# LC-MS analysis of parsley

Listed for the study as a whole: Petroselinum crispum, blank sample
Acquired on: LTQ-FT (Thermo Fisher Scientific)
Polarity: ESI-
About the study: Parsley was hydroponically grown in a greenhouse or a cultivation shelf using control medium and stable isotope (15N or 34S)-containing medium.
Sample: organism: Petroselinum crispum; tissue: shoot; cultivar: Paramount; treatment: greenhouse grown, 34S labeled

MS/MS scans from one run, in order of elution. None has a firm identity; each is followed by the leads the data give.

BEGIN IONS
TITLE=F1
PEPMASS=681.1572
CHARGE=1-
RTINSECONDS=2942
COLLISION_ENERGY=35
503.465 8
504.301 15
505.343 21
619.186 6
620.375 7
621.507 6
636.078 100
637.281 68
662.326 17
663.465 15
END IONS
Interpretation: Best ion formula, uncertain: C30H31O18-. The selected precursor is its M+2 isotope peak.

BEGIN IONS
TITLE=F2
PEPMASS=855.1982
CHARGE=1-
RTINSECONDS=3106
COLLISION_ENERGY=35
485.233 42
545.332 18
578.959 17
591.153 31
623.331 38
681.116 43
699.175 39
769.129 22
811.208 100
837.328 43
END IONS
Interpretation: Best ion formula, uncertain: C40H39O21-.

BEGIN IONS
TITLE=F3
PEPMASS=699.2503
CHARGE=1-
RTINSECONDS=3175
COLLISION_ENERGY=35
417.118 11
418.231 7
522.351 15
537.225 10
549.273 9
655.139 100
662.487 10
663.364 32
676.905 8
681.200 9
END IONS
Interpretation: Best ion formula, uncertain: C32H43O17-. Some main peaks are unassigned, so the spectrum may be mixed.
